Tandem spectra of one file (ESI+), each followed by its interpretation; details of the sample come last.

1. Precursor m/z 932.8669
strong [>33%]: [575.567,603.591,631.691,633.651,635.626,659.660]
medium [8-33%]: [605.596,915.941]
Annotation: Composition C59H114NO6+; not identified further. A better scan would help confirm this. Retention 29.6 min.

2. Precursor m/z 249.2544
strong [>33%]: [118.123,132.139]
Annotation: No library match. No confident formula. By mass alone: 132.139 C7H18NO+, 118.123 C6H16NO+. Retention 29.9 min.

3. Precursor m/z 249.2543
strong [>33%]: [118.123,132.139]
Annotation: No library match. No confident formula. By mass alone: 132.139 C7H18NO+, 118.123 C6H16NO+. Retention 30.1 min.

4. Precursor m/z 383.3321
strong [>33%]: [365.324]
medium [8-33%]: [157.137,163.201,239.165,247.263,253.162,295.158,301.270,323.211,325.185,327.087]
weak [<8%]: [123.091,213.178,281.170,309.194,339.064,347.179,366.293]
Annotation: Tentative composition C27H43O+. A better scan would help confirm this. Retention 30.0 min.

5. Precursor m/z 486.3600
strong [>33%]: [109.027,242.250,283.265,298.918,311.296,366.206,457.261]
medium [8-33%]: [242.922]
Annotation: Tentative composition C30H48NO4+. Retention 30.1 min.

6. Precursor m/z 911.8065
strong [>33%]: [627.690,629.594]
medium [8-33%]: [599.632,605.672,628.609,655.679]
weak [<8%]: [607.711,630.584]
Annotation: Composition C57H108NaO6+; not identified further. A better scan would help confirm this. Retention 29.5 min.

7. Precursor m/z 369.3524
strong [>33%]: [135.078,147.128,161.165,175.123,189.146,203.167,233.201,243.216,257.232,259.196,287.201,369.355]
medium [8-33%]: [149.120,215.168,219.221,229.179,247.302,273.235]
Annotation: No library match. No confident formula. By mass alone: 161.165 C8H21N2O+. Retention 29.7 min.

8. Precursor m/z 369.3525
strong [>33%]: [369.353 [C27H45+ precursor]]
medium [8-33%]: [147.117 [C11H15+],161.133 [C12H17+],327.079]
weak [<8%]: [95.086 [C7H11+],104.993,109.102 [C8H13+],135.117 [C10H15+],149.133 [C11H17+],163.149 [C12H19+],175.149 [C13H19+],189.165 [C14H21+],215.181 [C16H23+],243.212 [C18H27+],257.228 [C19H29+],259.243 [C19H31+],273.259 [C20H33+],287.274 [C21H35+]]
Annotation: Tentatively Cholesterol, CC(C)CCCC(C)C1CCC2C3CC=C4CC(O)CCC4(C)C3CCC12C (C27H46O, [M+H-H2O]+). Likely class: Steroids and steroid derivatives. Retention 30.0 min.
Ranked candidates for C27H46O [M+H-H2O]+: Cholesterol, CC(C)CCCC(C)C1CCC2C3CC=C4CC(O)CCC4(C)C3CCC12C 0.60 | something else 0.40

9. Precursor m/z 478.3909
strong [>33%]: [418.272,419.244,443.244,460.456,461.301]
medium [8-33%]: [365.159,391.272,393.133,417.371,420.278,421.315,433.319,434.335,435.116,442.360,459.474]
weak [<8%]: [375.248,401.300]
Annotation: Tentative composition C29H52NO4+. A better scan would help confirm this. Retention 30.5 min.

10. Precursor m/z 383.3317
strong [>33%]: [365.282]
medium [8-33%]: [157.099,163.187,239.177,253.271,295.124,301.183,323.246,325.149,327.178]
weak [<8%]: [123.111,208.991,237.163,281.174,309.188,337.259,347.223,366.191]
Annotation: Tentative composition C27H43O+. A better scan would help confirm this. Retention 30.2 min.

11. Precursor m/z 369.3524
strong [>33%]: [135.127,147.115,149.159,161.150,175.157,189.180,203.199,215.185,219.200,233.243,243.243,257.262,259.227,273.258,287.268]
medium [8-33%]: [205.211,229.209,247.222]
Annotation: Tentative composition C27H45+. A better scan would help confirm this. Some main peaks are unassigned, so the spectrum may be mixed. Retention 30.4 min.

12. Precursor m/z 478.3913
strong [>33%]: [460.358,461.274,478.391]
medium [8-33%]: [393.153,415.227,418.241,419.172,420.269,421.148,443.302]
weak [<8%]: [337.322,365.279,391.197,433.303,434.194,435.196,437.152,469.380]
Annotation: Tentative composition C29H52NO4+. A better scan would help confirm this. Retention 29.8 min.

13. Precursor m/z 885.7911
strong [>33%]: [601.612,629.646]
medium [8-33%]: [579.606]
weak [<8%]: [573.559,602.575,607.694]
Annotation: Composition C55H106NaO6+; not identified further. A better scan would help confirm this. Retention 29.7 min.

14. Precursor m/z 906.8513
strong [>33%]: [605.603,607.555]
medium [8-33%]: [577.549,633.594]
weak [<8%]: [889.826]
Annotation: Tentative composition C57H112NO6+. Retention 29.6 min.

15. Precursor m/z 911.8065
strong [>33%]: [911.809 [C57H108NaO6+ precursor]]
medium [8-33%]: [605.554 [C39H73O4+],606.558,607.568,627.536 [C39H72NaO4+],628.540,629.550]
weak [<8%]: [95.086 [C7H11+],109.102 [C8H13+],265.254 [C18H33O+],577.523 [C37H69O4+],599.505 [C37H68NaO4+],608.573,630.555,633.585 [C41H77O4+],634.589,655.567 [C41H76NaO4+],656.572]
Annotation: C57H108NaO6+; most likely C57H108O6 as [M+Na]+. No structure assigned. Retention 29.5 min.

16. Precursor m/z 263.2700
strong [>33%]: [132.139 [C7H18NO+]]
weak [<8%]: [104.993]
Annotation: Tentative composition C14H35N2O2+. Retention 29.6 min.

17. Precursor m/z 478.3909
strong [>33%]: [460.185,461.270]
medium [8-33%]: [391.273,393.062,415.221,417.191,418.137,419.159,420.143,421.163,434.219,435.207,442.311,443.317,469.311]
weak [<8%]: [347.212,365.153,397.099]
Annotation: Tentative composition C29H52NO4+. A better scan would help confirm this. Retention 29.9 min.

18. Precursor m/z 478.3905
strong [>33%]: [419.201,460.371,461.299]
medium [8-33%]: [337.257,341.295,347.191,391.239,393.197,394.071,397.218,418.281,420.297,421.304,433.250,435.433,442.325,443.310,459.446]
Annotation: Tentative composition C29H52NO4+. A better scan would help confirm this. Retention 30.3 min.

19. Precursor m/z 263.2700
strong [>33%]: [132.139 [C7H18NO+]]
medium [8-33%]: [104.993]
Annotation: Tentative composition C14H35N2O2+. Retention 30.4 min.

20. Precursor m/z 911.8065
strong [>33%]: [911.808 [C57H108NaO6+ precursor]]
medium [8-33%]: [605.553,607.568,627.535 [C39H72NaO4+],629.551]
weak [<8%]: [95.086 [C7H11+],97.101 [C7H13+],109.102 [C8H13+],265.254 [C18H33O+],267.270 [C18H35O+],577.522 [C37H69O4+],599.504 [C37H68NaO4+],606.557,608.572,628.539,630.554,633.584,655.567 [C41H76NaO4+]]
Annotation: C57H108NaO6+; most likely C57H108O6 as [M+Na]+. No structure assigned. Retention 29.6 min.

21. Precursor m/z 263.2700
strong [>33%]: [132.139 [C7H18NO+]]
medium [8-33%]: [104.993]
Annotation: Tentative composition C14H35N2O2+. Retention 29.9 min.

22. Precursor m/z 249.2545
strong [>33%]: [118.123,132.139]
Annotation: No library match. No confident formula. By mass alone: 132.139 C7H18NO+, 118.123 C6H16NO+. Retention 29.8 min.

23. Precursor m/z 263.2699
strong [>33%]: [132.139 [C7H18NO+]]
weak [<8%]: [104.993]
Annotation: Tentative composition C14H35N2O2+. Retention 30.2 min.

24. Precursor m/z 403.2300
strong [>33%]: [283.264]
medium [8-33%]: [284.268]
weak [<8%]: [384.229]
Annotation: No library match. Tentative formulas, best first: C24H35O3S+, score 0.09. Retention 30.0 min.

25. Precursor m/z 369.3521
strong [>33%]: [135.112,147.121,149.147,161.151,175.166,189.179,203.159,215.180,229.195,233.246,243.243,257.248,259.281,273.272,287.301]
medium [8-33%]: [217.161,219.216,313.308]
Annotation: Tentative composition C27H45+. A better scan would help confirm this. Some main peaks are unassigned, so the spectrum may be mixed. Retention 29.5 min.

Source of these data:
Instrument: LTQ Velos ETD
Run type: pooled QC
Method: LC-MS/MS lipidomics, positive mode
Data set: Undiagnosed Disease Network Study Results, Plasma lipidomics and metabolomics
